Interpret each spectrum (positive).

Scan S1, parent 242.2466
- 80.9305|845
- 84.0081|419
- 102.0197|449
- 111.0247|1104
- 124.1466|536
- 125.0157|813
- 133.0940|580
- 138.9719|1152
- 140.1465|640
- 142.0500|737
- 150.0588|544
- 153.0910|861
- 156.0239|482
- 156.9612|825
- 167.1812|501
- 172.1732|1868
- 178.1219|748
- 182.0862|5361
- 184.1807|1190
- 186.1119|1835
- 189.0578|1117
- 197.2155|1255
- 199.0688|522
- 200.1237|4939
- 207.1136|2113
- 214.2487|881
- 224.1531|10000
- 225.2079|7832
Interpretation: Unknown. tR 36.6 min.

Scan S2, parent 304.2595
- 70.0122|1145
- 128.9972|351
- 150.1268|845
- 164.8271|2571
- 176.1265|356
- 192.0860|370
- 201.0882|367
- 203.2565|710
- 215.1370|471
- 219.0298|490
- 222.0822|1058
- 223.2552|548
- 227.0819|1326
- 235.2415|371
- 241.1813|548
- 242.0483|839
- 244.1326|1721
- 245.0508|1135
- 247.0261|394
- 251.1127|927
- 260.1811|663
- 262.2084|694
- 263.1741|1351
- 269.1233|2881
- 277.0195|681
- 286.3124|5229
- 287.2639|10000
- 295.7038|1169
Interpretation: Ion formula probably C18H35NNaO+. This ion alone may not settle the call. Much of the strong signal is not assigned to this ion. tR 36.6 min.

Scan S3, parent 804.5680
- 95.0851|2085 "C7H11+"
- 97.1002|923 "C7H13+"
- 102.0552|988 "C4H8NO2+"
- 135.1164|1213 "C10H15+"
- 184.0727|10000 "C5H15NO4P+"
- 205.7739|659
- 207.0855|862 "C8H15O6+"
- 313.2196|826
- 322.0907|724 "C15H16NO7+"
- 322.7058|553
- 327.6790|626
- 341.3017|678
- 366.3044|825
- 389.9073|610
- 396.9113|604
- 425.8931|773
- 449.8453|749
- 463.2201|1224
- 475.5331|732
- 506.1316|666
- 526.1430|810
- 570.6352|646
- 605.5521|4016 "C42H71NO+•"
- 619.2539|602
- 647.4266|592 "C34H64O9P+ loss of C9H19NO"
- 764.5229|696
- 804.5578|1262
Interpretation: Probably PS 37:1, C43H82NO10P, as [M+H]+. tR 36.6 min.

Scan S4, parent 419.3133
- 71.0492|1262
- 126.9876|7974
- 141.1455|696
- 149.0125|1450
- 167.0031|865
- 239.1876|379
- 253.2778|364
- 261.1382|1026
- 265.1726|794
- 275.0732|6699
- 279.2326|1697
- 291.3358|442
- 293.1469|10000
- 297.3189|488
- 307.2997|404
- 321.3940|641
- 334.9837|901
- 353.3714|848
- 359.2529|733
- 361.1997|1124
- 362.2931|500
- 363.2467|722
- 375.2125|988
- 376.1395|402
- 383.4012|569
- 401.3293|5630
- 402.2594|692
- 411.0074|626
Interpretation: The ion is C26H43O4+. A better scan would help confirm this. Much of the strong signal is not assigned to this ion. tR 36.8 min.

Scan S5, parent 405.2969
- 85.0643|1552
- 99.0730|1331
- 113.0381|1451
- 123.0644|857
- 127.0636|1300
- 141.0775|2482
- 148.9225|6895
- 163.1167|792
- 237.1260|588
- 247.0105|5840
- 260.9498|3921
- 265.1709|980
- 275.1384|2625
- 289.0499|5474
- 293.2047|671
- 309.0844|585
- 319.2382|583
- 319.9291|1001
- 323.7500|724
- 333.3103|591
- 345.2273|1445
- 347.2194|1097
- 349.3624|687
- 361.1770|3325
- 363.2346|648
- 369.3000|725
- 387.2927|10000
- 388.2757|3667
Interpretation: Ion formula probably C25H41O4+. Much of the strong signal is not assigned to this ion. tR 36.8 min.

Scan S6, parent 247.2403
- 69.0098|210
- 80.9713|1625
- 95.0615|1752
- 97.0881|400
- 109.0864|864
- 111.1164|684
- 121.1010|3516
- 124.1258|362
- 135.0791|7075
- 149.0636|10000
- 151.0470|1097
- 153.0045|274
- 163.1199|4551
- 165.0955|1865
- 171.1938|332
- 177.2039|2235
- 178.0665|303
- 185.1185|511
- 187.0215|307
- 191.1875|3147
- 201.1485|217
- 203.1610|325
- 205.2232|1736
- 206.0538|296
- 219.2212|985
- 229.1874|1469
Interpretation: The ion is C18H31+. A better scan would help confirm this. Much of the strong signal is not assigned to this ion. tR 36.8 min.

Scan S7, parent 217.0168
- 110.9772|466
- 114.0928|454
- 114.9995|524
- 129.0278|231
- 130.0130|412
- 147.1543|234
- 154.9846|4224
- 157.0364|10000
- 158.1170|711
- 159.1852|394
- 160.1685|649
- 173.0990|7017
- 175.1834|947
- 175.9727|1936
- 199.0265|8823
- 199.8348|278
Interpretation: Unknown. tR 36.9 min.

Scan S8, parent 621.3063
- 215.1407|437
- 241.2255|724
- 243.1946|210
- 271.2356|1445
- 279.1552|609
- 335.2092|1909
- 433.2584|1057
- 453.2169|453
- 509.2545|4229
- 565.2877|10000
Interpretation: The ion is C33H51O7P2+. A better scan would help confirm this. tR 37.0 min.

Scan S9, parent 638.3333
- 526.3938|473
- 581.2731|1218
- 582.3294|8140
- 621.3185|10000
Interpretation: Ion formula probably C33H54NO7P2+. This ion alone may not settle the call. Much of the strong signal is not assigned to this ion. tR 37.0 min.

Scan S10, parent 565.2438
- 143.0853|275
- 147.0202|233
- 147.1165|381
- 159.0801|1212 "C11H11O+"
- 175.0151|553 "C6H8O4P+"
- 187.1110|209
- 193.0409|588
- 197.1319|311
- 205.0409|465
- 213.1634|705 "C16H21+"
- 215.1425|3035 "C15H19O+"
- 223.0512|10000 "C11H12O3P+"
- 231.0778|257
- 241.0619|1221 "C11H14O4P+"
- 241.1942|218
- 243.1736|617 "C17H23O+"
- 271.2049|3362 "C19H27O+"
- 279.1136|4932 "C15H20O3P+"
- 297.1240|1040 "C15H22O4P+"
- 321.0281|496 "C11H15O7P2+"
- 335.1758|811 "C19H28O3P+"
- 377.0905|1128 "C15H23O7P2+ loss of C14H20"
- 397.0586|1591 "C17H19O7P2+ loss of C12H24"
- 453.1210|4290 "C21H27O7P2+ loss of C8H16"
- 509.1832|3552 "C25H35O7P2+ loss of C4H8"
- 565.2457|1077 "C29H43O7P2+ (precursor)"
Interpretation: Ion formula probably C29H43O7P2+. tR 37.1 min.

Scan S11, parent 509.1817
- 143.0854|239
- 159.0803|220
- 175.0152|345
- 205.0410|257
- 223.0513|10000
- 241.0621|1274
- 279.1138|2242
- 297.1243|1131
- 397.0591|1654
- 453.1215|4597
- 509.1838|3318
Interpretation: Reads as metal adduct ion. tR 37.1 min.

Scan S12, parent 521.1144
- 207.0334|876
- 223.0376|4275
- 225.0303|453
- 281.0327|10000
- 283.0443|263
- 297.0809|3296
- 298.9812|4407 "C14H8BrN2O+"
- 449.4855|767
- 461.5397|251
- 489.1909|258
- 502.6058|553
- 503.3593|6099
- 504.4690|439
- 505.2381|229
Interpretation: Ion formula probably C26H26BrN4O3+. tR 37.2 min.

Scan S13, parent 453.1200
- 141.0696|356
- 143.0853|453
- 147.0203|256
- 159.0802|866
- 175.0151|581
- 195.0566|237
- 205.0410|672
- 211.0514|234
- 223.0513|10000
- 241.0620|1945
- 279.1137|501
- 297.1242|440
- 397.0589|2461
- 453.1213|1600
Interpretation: Mass differences fit C4H8 to 397.0589. Candidate ion formulas, none certain: C21H27O7P2+ (100% of fragment height). tR 37.4 min.

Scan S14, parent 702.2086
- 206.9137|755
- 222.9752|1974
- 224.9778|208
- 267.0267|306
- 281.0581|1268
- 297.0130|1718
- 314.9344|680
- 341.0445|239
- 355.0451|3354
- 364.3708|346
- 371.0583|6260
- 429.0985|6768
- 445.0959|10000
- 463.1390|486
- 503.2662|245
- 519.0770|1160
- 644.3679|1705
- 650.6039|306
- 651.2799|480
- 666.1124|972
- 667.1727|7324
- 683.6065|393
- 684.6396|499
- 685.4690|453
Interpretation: Reads as siloxane background ion. A better scan would help confirm this. tR 37.5 min.

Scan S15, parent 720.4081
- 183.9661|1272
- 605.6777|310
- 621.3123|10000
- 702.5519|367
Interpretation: Candidate ion formulas, none certain: C39H62NO9S+ (69% of fragment height). tR 37.5 min.

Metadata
Species: Homo sapiens
Acquired on: LTQ Orbitrap Velos
Study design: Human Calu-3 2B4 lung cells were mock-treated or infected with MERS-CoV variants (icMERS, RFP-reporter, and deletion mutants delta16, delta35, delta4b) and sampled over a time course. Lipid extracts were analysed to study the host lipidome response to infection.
Run details: method: lipidomics, positive mode; time: 7 hours; treatment: MERS-CoV delta4b mutant infection; material: Calu-3 2B4 cells
Project: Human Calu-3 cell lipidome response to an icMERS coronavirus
